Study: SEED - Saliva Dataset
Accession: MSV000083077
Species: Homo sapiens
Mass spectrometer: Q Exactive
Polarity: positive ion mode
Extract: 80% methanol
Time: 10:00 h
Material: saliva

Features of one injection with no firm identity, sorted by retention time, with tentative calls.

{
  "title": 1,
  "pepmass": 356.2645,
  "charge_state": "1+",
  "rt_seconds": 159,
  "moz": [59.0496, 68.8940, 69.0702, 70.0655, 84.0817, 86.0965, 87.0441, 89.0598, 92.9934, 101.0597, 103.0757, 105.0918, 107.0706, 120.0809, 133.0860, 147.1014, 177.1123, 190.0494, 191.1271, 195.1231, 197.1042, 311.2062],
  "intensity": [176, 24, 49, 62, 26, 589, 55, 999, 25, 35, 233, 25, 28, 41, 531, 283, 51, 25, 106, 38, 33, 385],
  "assignment": ["C3H7O+", "", "C5H9+", "", "", "", "C4H7O2+", "C4H9O2+", "", "", "C5H11O2+", "", "", "", "C6H13O3+", "C7H15O3+", "C8H17O4+", "", "C9H19O4+", "", "", "C14H31O7+"]
}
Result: Best ion formula, uncertain: C16H38NO7+. Likely class: Organooxygen compounds.

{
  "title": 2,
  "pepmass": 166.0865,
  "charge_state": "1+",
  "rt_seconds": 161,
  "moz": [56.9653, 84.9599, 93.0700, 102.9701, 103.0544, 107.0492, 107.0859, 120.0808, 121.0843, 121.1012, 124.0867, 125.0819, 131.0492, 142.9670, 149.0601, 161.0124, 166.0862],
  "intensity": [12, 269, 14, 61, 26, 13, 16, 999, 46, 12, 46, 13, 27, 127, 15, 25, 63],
  "assignment": ["", "", "", "", "", "", "", "C8H10N+", "", "", "", "", "", "", "", "", "C9H12NO2+ (precursor)"]
}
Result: C9H12NO2+; most likely C9H11NO2 as [M+H]+. No structure assigned. A better scan would help confirm this.
Structure candidates, most likely first: Phenylalanine, NC(Cc1ccccc1)C(=O)O as [M+H]+ 10% | Cinnamic acid, O=C(O)C=Cc1ccccc1 as [M+NH4]+ 7% | other 83%

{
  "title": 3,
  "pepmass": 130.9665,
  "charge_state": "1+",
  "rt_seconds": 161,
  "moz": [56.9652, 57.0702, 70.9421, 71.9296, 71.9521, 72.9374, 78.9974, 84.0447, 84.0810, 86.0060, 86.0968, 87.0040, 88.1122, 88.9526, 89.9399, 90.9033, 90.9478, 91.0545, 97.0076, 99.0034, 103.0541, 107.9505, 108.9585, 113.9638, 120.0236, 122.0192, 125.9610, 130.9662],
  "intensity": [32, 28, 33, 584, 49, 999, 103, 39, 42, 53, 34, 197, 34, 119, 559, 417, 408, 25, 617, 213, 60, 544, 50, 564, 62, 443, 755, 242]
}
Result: Reads as iron adduct ion (FeC2H5NO2+).

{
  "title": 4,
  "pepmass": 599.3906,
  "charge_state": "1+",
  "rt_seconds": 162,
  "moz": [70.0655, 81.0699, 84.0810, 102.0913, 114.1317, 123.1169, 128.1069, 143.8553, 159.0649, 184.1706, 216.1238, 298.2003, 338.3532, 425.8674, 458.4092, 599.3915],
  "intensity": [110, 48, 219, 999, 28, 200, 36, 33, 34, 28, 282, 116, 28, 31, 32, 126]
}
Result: Candidate ion formulas, none certain: C31H55N2O9+ 0.23. Small ions: 123.1169 C9H15+, 102.0913 C5H12NO+, 84.0810 C5H10N+, 70.0655 C4H8N+. Commonly read as 84.0810 (lysine or pipecolate immonium), though other structures fit.

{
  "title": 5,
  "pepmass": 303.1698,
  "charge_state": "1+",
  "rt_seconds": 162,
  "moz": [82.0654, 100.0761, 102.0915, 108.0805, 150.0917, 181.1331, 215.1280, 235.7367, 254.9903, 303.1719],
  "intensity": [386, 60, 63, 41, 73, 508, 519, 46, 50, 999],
  "assignment": ["C5H8N+", "C5H10NO+", "C5H12NO+", "C7H10N+", "C9H12NO+", "C10H17N2O+", "", "", "", "C17H23N2O3+ (precursor)"]
}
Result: C17H23N2O3+; most likely C17H22N2O3 as [M+H]+. No structure assigned. Likely class: Benzene and substituted derivatives.
Structure candidates for C17H22N2O3 [M+H]+, most likely first: CNC(=O)C1C(OC(=O)c2ccccc2)CC2CCC1N2C 44% | COC(=N)C1C(OC(=O)c2ccccc2)CC2CCC1N2C 6% | other 50%

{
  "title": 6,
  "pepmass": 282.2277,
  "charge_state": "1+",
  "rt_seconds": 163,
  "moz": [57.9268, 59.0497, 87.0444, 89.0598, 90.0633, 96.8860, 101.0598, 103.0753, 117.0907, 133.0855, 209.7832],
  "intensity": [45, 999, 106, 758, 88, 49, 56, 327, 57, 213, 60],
  "assignment": ["", "C3H7O+", "C4H7O2+", "C4H9O2+", "", "", "C5H9O2+", "C5H11O2+", "C6H13O2+", "C6H13O3+", ""]
}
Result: C13H32NO5+; most likely C13H28O5 as [M+NH4]+. No structure assigned.

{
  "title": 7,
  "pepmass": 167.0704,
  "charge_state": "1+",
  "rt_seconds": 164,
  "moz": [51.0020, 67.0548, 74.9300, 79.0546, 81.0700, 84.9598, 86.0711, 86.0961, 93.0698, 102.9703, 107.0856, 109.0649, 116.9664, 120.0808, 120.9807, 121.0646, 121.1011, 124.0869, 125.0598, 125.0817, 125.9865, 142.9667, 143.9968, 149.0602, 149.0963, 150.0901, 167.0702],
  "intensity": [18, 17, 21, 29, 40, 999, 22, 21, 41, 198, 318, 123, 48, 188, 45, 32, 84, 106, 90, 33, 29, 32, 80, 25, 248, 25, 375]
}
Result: Small ions: 125.0598 C7H9O2+, 109.0649 C7H9O+, 107.0856 C8H11+.

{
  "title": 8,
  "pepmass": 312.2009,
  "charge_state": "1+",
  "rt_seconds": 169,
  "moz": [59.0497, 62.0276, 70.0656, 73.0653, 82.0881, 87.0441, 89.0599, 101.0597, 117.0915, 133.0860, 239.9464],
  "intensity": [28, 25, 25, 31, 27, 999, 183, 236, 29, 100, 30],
  "assignment": ["", "", "", "", "", "C4H7O2+", "C4H9O2+", "C5H9O2+", "", "C6H13O3+", ""]
}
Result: Best ion formula, uncertain: C13H30NO7+.
Structure candidates for C13H26O7 [M+NH4]+, most likely first: COCCOCCOCCOCCOCCC(=O)OC 7% | COCCOCCOCCOCCOCCOC(C)=O 7% | other 86%

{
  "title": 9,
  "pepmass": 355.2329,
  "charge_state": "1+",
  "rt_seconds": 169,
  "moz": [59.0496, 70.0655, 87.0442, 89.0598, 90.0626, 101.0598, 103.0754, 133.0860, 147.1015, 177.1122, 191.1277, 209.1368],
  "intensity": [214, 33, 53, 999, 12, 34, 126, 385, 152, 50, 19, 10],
  "assignment": ["C3H7O+", "", "C4H7O2+", "C4H9O2+", "", "", "C5H11O2+", "C6H13O3+", "C7H15O3+", "C8H17O4+", "", ""]
}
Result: Tentatively COCCOCCOCCOCCOCCOCCOCCCO or a related isomer (C16H34O8, [M+H]+). Likely class: Organooxygen compounds.
Structure candidates for C16H34O8 [M+H]+, most likely first: COCCOCCOCCOCCOCCOCCOCCOC 23% | COCCOCCOCCOCCOCCOCCOCCCO 5% | other 72%

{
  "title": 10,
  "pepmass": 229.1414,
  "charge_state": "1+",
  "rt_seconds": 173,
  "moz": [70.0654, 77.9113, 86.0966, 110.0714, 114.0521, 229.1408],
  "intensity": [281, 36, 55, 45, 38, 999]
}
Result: Small ions: 86.0966 C5H12N+, 70.0654 C4H8N+. Commonly read as 86.0966 (leucine or isoleucine immonium), 70.0654 (proline immonium), though other structures fit.

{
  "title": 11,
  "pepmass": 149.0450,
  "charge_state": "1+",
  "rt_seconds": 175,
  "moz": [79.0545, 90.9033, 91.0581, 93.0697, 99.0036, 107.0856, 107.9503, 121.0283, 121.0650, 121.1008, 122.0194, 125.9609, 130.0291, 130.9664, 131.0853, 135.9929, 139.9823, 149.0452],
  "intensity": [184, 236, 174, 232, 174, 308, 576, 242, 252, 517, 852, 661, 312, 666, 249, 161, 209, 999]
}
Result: Small ions: 79.0545 C6H7+.

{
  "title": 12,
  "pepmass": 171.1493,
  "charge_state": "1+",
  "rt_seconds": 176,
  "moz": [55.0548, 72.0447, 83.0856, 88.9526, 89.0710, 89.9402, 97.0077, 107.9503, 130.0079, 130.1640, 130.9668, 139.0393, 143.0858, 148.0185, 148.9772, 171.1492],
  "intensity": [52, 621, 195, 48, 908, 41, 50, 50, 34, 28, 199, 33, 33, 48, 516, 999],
  "assignment": ["C4H7+", "C3H6NO+", "C6H11+", "", "C3H9N2O+", "", "", "", "", "", "", "", "", "", "", "C9H19N2O+ (precursor)"]
}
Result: [M+H]+ of C9H18N2O; best candidate, uncertain: 3-Cyclohexyl-1,1-dimethylurea, CN(C)C(=O)NC1CCCCC1.
Structure candidates for C9H18N2O [M+H]+, most likely first: 3-Cyclohexyl-1,1-dimethylurea, CN(C)C(=O)NC1CCCCC1 59% | other 41%

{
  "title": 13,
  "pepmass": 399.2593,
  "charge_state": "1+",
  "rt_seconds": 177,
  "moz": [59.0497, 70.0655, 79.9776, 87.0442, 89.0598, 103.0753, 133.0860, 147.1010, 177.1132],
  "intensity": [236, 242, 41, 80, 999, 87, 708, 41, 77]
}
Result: Candidate ion formulas, none certain: C19H35N4O5+ 0.49. Small ions: 133.0860 C6H13O3+, 103.0753 C5H11O2+, 89.0598 C4H9O2+, 87.0442 C4H7O2+, 70.0655 C4H8N+, 59.0497 C3H7O+. Commonly read as 133.0860 (polyethylene glycol unit), 89.0598 (polyethylene glycol unit), 70.0655 (proline immonium), though other structures fit.

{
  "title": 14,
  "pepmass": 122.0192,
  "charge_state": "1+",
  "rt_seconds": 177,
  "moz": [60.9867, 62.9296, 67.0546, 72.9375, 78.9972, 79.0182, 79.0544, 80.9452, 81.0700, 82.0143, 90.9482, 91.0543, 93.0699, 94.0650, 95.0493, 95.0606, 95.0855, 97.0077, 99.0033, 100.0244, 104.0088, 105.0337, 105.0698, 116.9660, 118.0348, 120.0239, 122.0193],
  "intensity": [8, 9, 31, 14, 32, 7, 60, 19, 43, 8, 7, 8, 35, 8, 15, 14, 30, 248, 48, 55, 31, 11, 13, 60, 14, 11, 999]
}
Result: Precursor loses H2O to 104.0088.

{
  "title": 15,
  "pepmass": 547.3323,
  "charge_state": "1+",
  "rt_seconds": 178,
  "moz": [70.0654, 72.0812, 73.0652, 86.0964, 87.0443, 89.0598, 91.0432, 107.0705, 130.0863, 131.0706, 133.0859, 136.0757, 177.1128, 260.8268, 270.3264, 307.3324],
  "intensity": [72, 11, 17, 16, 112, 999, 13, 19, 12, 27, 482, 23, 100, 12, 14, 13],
  "assignment": ["", "", "", "", "C4H7O2+", "C4H9O2+ (*CCOCCO)", "", "", "", "", "C6H13O3+ (*CCOCCOCCO)", "", "C8H17O4+ (*CCOCCOCCOCCO)", "", "", ""]
}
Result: Likely dodecaethylene glycol, OCCOCCOCCOCCOCCOCCOCCOCCOCCOCCOCCOCCO (C24H50O13, [M+H]+). Likely class: Organooxygen compounds.
Structure candidates for C24H50O13 [M+H]+, most likely first: dodecaethylene glycol, OCCOCCOCCOCCOCCOCCOCCOCCOCCOCCOCCOCCO 84% | other 16%

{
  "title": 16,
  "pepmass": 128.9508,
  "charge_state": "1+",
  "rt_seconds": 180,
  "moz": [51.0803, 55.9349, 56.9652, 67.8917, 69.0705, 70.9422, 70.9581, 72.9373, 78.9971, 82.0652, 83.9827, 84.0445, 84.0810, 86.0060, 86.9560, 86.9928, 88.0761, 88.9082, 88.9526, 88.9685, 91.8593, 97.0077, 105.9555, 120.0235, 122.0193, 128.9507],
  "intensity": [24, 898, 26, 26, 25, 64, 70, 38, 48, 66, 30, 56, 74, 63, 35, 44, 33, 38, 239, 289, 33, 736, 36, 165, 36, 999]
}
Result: Reads as inorganic or metal-containing ion.

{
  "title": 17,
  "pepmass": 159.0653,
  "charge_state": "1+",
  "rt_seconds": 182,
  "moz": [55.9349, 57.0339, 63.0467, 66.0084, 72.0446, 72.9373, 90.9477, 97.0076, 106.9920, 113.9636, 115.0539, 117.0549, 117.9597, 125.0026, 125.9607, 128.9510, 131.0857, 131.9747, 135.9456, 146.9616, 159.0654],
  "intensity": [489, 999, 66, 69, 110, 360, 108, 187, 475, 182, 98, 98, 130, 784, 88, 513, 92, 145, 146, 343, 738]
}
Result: Best ion formula, uncertain: C7H11O4+. A better scan would help confirm this. Much of the strong signal is not assigned to this ion.

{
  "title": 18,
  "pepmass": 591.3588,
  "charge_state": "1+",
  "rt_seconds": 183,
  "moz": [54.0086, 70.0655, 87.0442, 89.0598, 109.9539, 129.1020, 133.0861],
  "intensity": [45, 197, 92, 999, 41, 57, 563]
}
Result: Small ions: 133.0861 C6H13O3+, 89.0598 C4H9O2+, 87.0442 C4H7O2+, 70.0655 C4H8N+. Commonly read as 133.0861 (polyethylene glycol unit), 89.0598 (polyethylene glycol unit), 70.0655 (proline immonium), though other structures fit.

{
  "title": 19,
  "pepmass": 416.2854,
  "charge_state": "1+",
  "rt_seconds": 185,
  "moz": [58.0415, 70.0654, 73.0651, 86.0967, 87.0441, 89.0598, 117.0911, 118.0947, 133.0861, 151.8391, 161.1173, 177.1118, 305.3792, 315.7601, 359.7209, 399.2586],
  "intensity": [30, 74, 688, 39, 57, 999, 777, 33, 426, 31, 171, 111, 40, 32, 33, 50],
  "assignment": ["", "", "C4H9O+ (*CCOCC)", "", "C4H7O2+", "C4H9O2+", "C6H13O2+ (*CCOCCOCC)", "", "C6H13O3+", "", "C8H17O3+ (*CCOCCOCCOCC)", "C8H17O4+", "", "", "", "C18H39O9+"]
}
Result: Likely 3,6,9,12,15,18,21,24-octaoxahexacosan-1-ol, CCOCCOCCOCCOCCOCCOCCOCCOCCO (C18H38O9, [M+NH4]+). Likely class: Organooxygen compounds.
Structure candidates for C18H38O9 [M+NH4]+, most likely first: 3,6,9,12,15,18,21,24-octaoxahexacosan-1-ol, CCOCCOCCOCCOCCOCCOCCOCCOCCO 74% | other 26%
